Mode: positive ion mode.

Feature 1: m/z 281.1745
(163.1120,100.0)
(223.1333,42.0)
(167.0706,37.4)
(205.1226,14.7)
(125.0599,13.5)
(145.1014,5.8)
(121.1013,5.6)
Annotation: C16H25O4+; most likely C16H24O4 as [M+H]+. No structure assigned. RT 6.1 min.

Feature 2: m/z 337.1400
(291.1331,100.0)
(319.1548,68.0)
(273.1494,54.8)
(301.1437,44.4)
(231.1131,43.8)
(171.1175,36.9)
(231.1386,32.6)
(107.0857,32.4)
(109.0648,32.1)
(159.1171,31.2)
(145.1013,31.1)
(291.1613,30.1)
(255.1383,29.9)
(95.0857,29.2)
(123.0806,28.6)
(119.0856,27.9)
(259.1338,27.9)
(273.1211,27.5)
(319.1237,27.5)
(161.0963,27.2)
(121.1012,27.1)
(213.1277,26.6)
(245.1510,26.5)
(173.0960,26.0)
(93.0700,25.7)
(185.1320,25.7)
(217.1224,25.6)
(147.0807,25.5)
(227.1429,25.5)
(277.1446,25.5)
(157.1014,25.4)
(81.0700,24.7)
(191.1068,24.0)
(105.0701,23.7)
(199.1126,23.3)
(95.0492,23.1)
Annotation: Small ions: 171.1175 C13H15+, 159.1171 C12H15+, 145.1013 C11H13+, 109.0648 C7H9O+, 107.0857 C8H11+. RT 6.0 min.

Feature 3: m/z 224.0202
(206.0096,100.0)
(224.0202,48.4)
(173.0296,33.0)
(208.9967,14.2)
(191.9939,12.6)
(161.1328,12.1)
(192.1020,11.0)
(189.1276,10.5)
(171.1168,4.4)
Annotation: C10H10NOS2+; most likely C10H9NOS2 as [M+H]+. No structure assigned. RT 6.3 min.

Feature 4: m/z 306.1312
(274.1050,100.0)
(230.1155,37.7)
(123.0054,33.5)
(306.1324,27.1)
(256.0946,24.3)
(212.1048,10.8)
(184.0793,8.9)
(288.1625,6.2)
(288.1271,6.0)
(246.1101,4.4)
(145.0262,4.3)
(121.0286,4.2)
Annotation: Ion formula probably C14H21NNaO5+. RT 5.9 min.

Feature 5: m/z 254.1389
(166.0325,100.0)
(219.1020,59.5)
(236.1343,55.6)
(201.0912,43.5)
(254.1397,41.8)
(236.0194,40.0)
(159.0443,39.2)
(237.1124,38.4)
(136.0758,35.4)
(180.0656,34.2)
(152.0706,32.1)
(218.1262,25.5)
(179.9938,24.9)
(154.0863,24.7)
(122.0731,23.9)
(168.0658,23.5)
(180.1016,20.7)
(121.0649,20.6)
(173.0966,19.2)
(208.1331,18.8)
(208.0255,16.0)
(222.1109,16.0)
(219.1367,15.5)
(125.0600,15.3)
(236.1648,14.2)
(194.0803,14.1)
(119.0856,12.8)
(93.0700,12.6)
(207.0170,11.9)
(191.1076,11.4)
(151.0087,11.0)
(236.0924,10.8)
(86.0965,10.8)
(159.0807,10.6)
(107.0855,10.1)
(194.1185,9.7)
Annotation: Ion formula probably C13H20NO4+. RT 5.6 min.

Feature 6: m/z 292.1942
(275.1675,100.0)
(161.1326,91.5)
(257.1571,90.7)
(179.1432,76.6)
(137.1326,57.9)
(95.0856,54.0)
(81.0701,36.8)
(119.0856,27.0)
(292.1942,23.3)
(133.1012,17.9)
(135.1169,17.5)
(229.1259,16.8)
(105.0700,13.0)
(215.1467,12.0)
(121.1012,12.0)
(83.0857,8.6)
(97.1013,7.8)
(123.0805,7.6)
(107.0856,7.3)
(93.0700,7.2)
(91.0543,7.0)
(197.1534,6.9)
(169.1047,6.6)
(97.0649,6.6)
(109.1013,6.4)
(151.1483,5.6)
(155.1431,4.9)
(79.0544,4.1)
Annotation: Candidate ion formulas, none certain: C14H30NO3S+ (100% of fragment height). Mass differences fit NH3 to 275.1675, H2O + NH3 to 257.1571. Small ions: 97.1013 C7H13+, 91.0543 C7H7+, 83.0857 C6H11+, 81.0701 C6H9+. RT 5.5 min.

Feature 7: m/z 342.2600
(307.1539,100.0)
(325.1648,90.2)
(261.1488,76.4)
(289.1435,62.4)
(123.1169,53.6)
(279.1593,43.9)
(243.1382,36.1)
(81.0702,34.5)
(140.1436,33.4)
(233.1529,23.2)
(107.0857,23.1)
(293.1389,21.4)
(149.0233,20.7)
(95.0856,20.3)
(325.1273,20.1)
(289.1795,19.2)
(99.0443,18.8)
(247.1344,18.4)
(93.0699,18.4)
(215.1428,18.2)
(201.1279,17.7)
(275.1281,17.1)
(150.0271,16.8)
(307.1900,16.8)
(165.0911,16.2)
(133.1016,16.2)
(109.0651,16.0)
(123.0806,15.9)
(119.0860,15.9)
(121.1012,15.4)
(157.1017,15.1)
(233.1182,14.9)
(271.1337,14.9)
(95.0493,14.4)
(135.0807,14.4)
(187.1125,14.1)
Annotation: Small ions: 140.1436 C9H18N+, 123.1169 C9H15+, 107.0857 C8H11+, 95.0856 C7H11+, 81.0702 C6H9+. RT 6.3 min.

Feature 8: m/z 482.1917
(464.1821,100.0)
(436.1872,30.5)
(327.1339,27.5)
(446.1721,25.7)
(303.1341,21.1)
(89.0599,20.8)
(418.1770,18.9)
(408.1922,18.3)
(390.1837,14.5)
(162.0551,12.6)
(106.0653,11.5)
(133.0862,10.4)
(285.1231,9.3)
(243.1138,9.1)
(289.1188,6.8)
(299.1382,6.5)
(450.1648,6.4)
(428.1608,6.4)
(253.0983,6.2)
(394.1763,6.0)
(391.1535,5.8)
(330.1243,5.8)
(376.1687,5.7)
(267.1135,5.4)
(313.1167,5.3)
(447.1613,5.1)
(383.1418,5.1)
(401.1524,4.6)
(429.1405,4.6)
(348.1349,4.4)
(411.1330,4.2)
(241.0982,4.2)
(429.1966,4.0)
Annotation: Candidate ion formulas, none certain: C21H34NNaO8P+ (93% of fragment height); C22H34ClNNaO7+ (93% of fragment height); C25H28N3O7+ (86% of fragment height). Mass differences fit H2O to 464.1821, CH2O2 to 436.1872, C2H2O3 to 408.1922. Small ions: 133.0862 C6H13O3+, 106.0653 C7H8N+, 89.0599 C4H9O2+. Often a marker: 89.0599 (polyethylene glycol unit); isomers are possible. RT 6.1 min.

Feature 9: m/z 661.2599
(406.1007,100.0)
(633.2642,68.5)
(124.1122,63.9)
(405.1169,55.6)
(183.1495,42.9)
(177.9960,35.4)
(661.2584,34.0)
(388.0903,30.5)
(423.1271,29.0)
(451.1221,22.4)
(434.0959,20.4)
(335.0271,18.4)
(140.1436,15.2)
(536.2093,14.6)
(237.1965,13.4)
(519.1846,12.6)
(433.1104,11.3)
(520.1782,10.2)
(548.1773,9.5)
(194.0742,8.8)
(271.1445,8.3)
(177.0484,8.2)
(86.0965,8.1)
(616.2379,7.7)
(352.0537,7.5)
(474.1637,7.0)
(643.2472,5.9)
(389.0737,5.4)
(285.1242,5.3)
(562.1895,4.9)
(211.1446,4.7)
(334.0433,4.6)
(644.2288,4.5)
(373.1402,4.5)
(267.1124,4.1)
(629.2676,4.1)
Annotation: Tentatively Dolastatin 3, CC(C)CC1NC(=O)C2CCCN2C(=O)C(C(C)C)NC(=O)c2csc(n2)CNC(=O)c2csc(n2)C(CCC(N)=O)NC1=O or a related isomer (C29H40N8O6S2, [M+H]+). Likely class: Peptidomimetics. RT 6.4 min.
Ranked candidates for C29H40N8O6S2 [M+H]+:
Dolastatin 3, CC(C)CC1NC(=O)C2CCCN2C(=O)C(C(C)C)NC(=O)c2csc(n2)CNC(=O)c2csc(n2)C(CCC(N)=O)NC1=O 0.33
other 0.67

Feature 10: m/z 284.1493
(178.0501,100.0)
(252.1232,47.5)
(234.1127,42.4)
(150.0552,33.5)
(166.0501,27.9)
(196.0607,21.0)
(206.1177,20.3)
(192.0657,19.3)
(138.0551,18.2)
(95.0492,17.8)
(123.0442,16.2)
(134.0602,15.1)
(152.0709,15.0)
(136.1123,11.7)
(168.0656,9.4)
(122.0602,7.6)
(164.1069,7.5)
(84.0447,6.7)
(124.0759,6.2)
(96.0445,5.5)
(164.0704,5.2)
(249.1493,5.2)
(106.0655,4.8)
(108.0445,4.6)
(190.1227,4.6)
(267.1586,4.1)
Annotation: Ion formula probably C14H22NO5+. RT 5.9 min.

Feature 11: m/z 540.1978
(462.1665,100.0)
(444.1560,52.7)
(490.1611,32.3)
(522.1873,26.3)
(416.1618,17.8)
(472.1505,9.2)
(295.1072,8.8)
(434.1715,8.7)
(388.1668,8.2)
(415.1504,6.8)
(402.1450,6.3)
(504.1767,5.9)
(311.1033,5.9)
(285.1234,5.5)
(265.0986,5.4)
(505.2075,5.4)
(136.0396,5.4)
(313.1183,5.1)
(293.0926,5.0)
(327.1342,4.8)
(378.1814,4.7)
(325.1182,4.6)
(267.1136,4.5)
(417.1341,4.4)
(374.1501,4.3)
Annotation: Candidate ion formulas, none certain: C27H30N3O9+ (93% of fragment height). If right, neutral C27H29N3O9, [M+H]+. Mass differences fit H2O to 522.1873. RT 6.2 min.

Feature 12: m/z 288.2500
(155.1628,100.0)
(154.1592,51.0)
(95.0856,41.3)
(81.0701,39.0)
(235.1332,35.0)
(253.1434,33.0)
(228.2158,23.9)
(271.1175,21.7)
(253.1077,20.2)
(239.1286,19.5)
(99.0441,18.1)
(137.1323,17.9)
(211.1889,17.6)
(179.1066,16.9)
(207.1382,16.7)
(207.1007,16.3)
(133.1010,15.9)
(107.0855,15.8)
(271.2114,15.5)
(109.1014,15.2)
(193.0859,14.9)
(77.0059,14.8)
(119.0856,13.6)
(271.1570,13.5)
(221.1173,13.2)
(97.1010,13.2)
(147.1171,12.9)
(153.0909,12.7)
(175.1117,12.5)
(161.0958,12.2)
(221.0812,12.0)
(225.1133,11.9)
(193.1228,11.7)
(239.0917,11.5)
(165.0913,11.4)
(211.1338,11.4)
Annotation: Small ions: 81.0701 C6H9+. RT 5.7 min.

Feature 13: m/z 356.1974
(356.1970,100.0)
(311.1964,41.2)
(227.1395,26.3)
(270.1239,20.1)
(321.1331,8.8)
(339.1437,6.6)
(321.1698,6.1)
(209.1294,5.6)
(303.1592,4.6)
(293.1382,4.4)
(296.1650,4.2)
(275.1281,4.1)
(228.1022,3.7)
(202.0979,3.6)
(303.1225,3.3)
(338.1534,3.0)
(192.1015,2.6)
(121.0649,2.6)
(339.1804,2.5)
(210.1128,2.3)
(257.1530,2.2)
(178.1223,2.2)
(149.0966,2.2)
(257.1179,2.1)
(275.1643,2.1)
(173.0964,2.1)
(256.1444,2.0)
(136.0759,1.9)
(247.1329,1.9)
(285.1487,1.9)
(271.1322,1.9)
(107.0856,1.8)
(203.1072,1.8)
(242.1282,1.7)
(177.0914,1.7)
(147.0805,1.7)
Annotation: Small ions: 149.0966 C10H13O+, 121.0649 C8H9O+. RT 5.6 min.

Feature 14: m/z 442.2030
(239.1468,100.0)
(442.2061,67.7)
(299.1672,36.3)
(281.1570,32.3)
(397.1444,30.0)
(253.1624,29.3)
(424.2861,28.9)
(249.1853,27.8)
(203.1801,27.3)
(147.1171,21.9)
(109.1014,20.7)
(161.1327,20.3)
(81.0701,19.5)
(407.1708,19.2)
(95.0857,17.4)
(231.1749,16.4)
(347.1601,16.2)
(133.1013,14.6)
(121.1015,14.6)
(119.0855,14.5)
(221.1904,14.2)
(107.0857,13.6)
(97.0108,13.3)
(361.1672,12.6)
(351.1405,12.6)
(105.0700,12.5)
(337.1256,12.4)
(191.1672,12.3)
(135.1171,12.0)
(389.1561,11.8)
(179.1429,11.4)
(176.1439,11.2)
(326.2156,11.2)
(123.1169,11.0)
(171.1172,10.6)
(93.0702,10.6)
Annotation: Mass differences fit C2H7N to 397.1444, C3H9NO2 to 351.1405. Small ions: 161.1327 C12H17+, 147.1171 C11H15+, 109.1014 C8H13+, 95.0857 C7H11+, 81.0701 C6H9+. RT 5.8 min.

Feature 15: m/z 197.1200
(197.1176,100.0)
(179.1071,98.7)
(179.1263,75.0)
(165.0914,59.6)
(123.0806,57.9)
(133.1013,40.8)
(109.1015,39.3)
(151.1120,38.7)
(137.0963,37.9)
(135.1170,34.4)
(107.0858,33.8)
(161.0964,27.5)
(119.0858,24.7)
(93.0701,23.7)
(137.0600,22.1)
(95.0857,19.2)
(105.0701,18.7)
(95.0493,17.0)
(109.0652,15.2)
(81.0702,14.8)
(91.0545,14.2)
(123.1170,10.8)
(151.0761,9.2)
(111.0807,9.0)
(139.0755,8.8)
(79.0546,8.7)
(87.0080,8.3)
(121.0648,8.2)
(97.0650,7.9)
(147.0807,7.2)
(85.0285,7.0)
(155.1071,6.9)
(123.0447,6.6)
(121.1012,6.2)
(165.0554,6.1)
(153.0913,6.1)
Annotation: No annotation. RT 6.0 min.

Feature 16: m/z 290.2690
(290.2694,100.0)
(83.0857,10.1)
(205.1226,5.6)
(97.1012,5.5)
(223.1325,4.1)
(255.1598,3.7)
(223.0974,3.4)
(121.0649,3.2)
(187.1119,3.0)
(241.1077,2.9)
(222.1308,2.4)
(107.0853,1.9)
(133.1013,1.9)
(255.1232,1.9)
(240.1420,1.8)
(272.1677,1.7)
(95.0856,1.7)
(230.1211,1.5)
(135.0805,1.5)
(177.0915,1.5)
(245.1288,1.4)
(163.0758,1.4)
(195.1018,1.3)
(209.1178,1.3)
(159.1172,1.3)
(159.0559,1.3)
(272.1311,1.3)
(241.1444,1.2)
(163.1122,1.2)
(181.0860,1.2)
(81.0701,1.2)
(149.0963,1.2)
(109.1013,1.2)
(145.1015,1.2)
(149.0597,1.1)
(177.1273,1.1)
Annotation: Small ions: 83.0857 C6H11+, 81.0701 C6H9+. RT 6.3 min.

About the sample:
Source given for the study: environmental samples
MS platform: Q Exactive
Extract: solid-phase extraction (PPL)
Material: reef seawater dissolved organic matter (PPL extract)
Setting: coral reef, Moorea
Title: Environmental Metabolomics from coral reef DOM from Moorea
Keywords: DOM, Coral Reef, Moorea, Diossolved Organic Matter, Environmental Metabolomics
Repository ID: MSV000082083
